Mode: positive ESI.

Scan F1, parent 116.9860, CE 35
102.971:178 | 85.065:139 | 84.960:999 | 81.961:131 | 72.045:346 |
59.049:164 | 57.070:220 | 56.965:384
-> Reads as inorganic or metal-containing ion. This scan alone may not settle the call. Eluted at 524 s.

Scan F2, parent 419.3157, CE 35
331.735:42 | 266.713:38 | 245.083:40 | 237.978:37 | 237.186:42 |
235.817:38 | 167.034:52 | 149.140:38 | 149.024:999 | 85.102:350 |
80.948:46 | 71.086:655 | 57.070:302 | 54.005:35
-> Ranked ion formulas (unconfirmed): C26H43O4+ (68% of fragment height). Top candidate: [M+H]+ of C26H42O4. If C26H43O4+: peaks explained: 237.186 C15H25O2+, 167.034 C8H7O4+, 149.024 C8H5O3+, 85.102 C6H13+, 71.086 C5H11+, 57.070 C4H9+. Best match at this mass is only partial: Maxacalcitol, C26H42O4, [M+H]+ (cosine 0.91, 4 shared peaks). Eluted at 525 s.

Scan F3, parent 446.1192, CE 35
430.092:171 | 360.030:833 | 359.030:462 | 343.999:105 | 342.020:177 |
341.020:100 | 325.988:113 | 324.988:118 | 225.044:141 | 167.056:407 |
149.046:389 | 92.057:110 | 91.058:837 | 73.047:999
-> Reads as siloxane background ion. Eluted at 525 s.

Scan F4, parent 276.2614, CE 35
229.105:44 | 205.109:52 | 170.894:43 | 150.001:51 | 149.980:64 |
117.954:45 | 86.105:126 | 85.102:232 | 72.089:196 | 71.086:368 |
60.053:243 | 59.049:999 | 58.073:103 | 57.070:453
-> Ion C16H35O3+, likely [M+H]+ of C16H34O3; structure open. What was isolated is the M+1 isotope of that ion. Eluted at 525 s.

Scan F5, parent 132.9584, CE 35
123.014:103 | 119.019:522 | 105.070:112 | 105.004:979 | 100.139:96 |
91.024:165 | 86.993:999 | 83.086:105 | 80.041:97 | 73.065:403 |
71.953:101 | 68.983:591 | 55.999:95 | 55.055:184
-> No confident formula. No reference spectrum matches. Eluted at 526 s.

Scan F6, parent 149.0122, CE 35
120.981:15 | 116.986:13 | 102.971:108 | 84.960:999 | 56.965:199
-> Probably not a sample metabolite as such: calcium adduct ion, CaC3H9O4+. Eluted at 526 s.

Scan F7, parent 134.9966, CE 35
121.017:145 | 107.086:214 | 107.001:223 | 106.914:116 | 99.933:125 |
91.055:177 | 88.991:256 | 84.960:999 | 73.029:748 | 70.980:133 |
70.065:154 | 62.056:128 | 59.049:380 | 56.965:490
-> Reads as metal adduct ion. This scan alone may not settle the call. The spectrum may be mixed. Eluted at 527 s.

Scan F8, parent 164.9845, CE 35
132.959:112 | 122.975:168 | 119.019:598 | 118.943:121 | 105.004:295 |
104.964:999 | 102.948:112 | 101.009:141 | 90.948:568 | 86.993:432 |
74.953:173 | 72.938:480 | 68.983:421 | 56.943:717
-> Reads as inorganic or metal-containing ion. Eluted at 527 s.

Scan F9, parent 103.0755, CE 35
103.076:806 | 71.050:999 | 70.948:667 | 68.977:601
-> Ion C5H11O2+, likely [M+H]+ of C5H10O2; structure open. Eluted at 527 s.

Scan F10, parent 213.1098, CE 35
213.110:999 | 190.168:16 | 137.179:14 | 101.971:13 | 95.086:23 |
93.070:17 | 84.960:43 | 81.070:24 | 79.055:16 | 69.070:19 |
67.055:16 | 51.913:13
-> Ion C9H18NaO4+, likely [M+Na]+ of C9H18O4; structure open. Another ion of the same compound would help confirm this. Eluted at 527 s.
Assigned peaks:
  67.055 C5H7+ loss of C4H11NaO4
  69.070 C5H9+ loss of C4H9NaO4
  79.055 C6H7+ loss of C3H11NaO4
  81.070 C6H9+ loss of C3H9NaO4
  93.070 C7H9+ loss of C2H9NaO4
  95.086 C7H11+ loss of C2H7NaO4
  213.110 C9H18NaO4+ (precursor)

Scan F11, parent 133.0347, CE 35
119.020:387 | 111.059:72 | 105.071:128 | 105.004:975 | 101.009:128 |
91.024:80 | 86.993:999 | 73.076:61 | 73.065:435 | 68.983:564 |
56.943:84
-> Probably not a sample metabolite as such: magnesium adduct ion, MgC3H9O4+. The spectrum may be mixed. Eluted at 528 s.

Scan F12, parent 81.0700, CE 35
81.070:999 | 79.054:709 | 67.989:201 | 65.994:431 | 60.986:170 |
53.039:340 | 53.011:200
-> Best ion formula, uncertain: C6H9+. This scan alone may not settle the call. Eluted at 528 s.

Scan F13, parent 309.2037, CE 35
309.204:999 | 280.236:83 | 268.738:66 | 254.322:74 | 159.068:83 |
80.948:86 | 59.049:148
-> Composition C16H30NaO4+; not identified further. Another ion of the same compound would help confirm this. Eluted at 529 s.

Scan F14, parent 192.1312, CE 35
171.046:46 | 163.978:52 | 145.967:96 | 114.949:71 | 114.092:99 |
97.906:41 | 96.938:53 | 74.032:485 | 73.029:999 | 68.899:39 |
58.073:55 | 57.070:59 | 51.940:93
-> Ion C9H19O4+, likely [M+H]+ of C9H18O4; structure open. What was isolated is the M+1 isotope of that ion. Eluted at 529 s.

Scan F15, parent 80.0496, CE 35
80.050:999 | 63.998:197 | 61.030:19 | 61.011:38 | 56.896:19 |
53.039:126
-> Best ion formula, uncertain: C5H6N+. Eluted at 529 s.

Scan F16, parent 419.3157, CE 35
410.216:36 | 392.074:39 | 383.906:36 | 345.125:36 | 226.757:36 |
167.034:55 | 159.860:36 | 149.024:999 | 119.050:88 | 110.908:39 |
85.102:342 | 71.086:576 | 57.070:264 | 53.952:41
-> Ranked ion formulas (unconfirmed): C26H43O4+ (66% of fragment height). Top candidate: [M+H]+ of C26H42O4. If C26H43O4+: fragment formulas: 167.034 C8H7O4+, 149.024 C8H5O3+, 119.050 C8H7O+, 85.102 C6H13+, 71.086 C5H11+, 57.070 C4H9+. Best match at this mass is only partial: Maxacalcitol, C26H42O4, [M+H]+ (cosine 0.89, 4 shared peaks). Eluted at 530 s.

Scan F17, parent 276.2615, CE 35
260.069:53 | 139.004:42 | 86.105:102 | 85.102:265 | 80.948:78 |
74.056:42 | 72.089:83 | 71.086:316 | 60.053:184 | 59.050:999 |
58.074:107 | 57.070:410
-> Ion C16H35O3+, likely [M+H]+ of C16H34O3; structure open. What was isolated is the M+1 isotope of that ion. Eluted at 530 s.

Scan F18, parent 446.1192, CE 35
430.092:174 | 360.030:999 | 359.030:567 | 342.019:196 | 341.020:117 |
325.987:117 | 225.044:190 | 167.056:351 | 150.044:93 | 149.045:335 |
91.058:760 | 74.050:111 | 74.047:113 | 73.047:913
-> Reads as siloxane background ion. Eluted at 531 s.

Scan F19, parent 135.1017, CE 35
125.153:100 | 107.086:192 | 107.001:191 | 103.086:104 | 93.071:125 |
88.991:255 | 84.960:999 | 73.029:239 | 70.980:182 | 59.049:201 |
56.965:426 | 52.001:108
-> Best ion formula, uncertain: C6H15O3+. Much of the strong signal is not assigned to this ion. The spectrum may be mixed. Eluted at 531 s.

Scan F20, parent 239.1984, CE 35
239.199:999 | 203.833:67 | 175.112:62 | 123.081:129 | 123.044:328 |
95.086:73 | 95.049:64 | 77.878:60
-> Ranked ion formulas (unconfirmed): C13H28NaO2+ (66% of fragment height). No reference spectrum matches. Eluted at 531 s.

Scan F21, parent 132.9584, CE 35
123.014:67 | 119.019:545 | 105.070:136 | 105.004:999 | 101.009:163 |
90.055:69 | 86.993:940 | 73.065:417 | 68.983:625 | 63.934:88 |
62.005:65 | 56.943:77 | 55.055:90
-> No confident formula. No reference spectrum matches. Eluted at 531 s.

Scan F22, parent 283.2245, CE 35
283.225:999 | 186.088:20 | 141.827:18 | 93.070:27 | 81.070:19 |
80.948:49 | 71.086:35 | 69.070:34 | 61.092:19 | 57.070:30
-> Ion C15H32NaO3+, likely [M+Na]+ of C15H32O3; structure open. Class: Organooxygen compounds. Another ion of the same compound would help confirm this. Eluted at 532 s.
Assigned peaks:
  57.070 C4H9+
  69.070 C5H9+
  71.086 C5H11+
  81.070 C6H9+
  93.070 C7H9+ loss of C8H23NaO3
  283.225 C15H32NaO3+ (precursor)

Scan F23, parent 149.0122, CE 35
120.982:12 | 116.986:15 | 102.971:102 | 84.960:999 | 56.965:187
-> Probably not a sample metabolite as such: calcium adduct ion, CaC3H9O4+. Eluted at 532 s.

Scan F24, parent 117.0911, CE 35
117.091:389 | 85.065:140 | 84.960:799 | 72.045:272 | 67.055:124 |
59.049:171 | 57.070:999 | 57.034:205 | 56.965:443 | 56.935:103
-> Ion C6H13O2+, likely [M+H]+ of C6H12O2; structure open. The spectrum may be mixed. Eluted at 532 s.
Possible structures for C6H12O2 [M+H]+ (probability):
  Methyl (R)-2-methylbutanoate, CCC(C)C(=O)OC (0.47)
  Methyl isovalerate, COC(=O)CC(C)C (0.06)
  Methyl pentanoate, CCCCC(=O)OC (0.04)
  something else (0.43)
Assigned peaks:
  57.034 C3H5O+ loss of C3H8O
  57.070 C4H9+ loss of C2H4O2
  59.049 C3H7O+ loss of C3H6O
  67.055 C5H7+ loss of CH6O2
  85.065 C5H9O+ loss of CH4O
  117.091 C6H13O2+ (precursor)

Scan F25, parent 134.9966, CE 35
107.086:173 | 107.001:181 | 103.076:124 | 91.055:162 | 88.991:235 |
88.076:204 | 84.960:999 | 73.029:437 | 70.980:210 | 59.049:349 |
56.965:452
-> Reads as metal adduct ion. The spectrum may be mixed. Eluted at 532 s.

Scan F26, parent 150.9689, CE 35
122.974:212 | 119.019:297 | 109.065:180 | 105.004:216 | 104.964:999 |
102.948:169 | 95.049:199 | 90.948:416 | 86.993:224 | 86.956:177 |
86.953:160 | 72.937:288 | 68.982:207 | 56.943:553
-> Reads as inorganic or metal-containing ion. Eluted at 532 s.

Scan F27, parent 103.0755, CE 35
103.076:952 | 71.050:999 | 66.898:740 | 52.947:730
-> Ion C5H11O2+, likely [M+H]+ of C5H10O2; structure open. Eluted at 532 s.

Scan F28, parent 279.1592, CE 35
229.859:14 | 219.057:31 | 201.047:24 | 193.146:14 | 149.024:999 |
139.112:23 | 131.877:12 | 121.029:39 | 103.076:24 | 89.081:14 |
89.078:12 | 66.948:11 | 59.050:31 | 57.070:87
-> [M+H]+ of C16H22O4; probably Dibutyl phthalate, CCCCOC(=O)c1ccccc1C(=O)OCCCC or a near isomer. Class: Benzene and substituted derivatives. Eluted at 532 s.
Possible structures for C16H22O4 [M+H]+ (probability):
  Dibutyl phthalate, CCCCOC(=O)c1ccccc1C(=O)OCCCC (0.82)
  Diisobutyl phthalate, CC(C)COC(=O)c1ccccc1C(=O)OCC(C)C (0.06)
  something else (0.12)
Assigned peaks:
  57.070 C4H9+
  149.024 C8H5O3+ loss of C8H18O

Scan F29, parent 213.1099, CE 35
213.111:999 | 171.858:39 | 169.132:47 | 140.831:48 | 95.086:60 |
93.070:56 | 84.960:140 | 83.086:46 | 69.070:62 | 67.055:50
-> Composition C9H18NaO4+; not identified further. Another ion of the same compound would help confirm this. Eluted at 533 s.

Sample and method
Sample origin: Vibrio cholerae
MS platform: Thermo Fusion Orbitrap
Method: rp pos
Material: bacterial cells
Strain: N16961 background
This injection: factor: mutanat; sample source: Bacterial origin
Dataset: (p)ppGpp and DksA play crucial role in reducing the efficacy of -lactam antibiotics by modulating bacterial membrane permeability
